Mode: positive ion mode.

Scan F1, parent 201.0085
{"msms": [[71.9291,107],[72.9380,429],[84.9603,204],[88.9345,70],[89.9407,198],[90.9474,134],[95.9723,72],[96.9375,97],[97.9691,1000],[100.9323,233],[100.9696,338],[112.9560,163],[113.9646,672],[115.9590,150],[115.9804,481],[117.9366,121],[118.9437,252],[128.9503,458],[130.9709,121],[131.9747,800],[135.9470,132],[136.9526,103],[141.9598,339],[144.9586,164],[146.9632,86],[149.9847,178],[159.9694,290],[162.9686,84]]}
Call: Likely inorganic or metal-containing ion. Retention 12.5 min.

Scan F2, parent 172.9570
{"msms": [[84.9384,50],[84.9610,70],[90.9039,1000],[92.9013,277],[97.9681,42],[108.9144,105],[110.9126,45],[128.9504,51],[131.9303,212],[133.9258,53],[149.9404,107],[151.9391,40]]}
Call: Likely inorganic or metal-containing ion. Retention 12.3 min.

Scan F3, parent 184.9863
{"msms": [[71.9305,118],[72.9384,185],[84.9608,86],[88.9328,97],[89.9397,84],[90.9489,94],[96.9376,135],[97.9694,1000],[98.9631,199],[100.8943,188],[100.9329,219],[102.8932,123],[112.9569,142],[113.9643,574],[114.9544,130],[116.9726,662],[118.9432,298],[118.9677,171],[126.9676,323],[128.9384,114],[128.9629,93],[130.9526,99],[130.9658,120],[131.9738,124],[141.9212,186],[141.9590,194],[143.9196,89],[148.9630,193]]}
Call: Likely inorganic or metal-containing ion. Retention 12.2 min.

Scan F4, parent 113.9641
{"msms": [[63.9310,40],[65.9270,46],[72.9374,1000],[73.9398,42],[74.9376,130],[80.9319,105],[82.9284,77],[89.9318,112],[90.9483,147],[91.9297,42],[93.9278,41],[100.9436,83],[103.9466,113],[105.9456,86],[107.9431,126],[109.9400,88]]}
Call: Likely inorganic or metal-containing ion. Retention 12.2 min.

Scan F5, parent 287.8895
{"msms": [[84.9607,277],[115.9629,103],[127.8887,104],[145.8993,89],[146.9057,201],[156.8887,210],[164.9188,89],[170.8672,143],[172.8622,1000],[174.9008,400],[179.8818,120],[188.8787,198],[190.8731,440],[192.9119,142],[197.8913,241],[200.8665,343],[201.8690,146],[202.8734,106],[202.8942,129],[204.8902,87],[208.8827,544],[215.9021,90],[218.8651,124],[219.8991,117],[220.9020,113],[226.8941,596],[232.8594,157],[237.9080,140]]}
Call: Likely inorganic or metal-containing ion. Retention 12.4 min.

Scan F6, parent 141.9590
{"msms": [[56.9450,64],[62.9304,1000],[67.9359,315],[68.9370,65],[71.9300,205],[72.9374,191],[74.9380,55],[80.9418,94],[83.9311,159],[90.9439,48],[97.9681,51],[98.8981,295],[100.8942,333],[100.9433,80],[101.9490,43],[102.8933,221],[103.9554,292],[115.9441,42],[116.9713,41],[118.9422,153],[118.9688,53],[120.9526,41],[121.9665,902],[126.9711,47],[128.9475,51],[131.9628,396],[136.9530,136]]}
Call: Likely inorganic or metal-containing ion. Retention 12.2 min.

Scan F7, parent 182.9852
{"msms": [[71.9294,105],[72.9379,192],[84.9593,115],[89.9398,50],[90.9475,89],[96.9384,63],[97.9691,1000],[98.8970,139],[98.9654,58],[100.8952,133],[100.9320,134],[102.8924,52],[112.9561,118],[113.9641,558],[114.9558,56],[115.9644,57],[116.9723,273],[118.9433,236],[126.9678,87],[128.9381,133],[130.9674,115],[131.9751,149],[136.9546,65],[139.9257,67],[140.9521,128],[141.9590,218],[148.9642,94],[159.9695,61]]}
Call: Likely inorganic or metal-containing ion. Retention 12.3 min.

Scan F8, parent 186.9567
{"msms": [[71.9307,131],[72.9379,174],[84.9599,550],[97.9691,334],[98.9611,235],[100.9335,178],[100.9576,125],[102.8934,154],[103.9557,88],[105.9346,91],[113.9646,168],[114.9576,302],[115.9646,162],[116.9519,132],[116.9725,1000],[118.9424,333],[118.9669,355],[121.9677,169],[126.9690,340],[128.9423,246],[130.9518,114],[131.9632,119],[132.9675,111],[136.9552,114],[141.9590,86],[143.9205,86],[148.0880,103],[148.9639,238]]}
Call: Likely inorganic or metal-containing ion. Retention 12.3 min.

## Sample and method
Instrument: maXis
Method: C18 positive ESI maXis
Run type: blank
Study: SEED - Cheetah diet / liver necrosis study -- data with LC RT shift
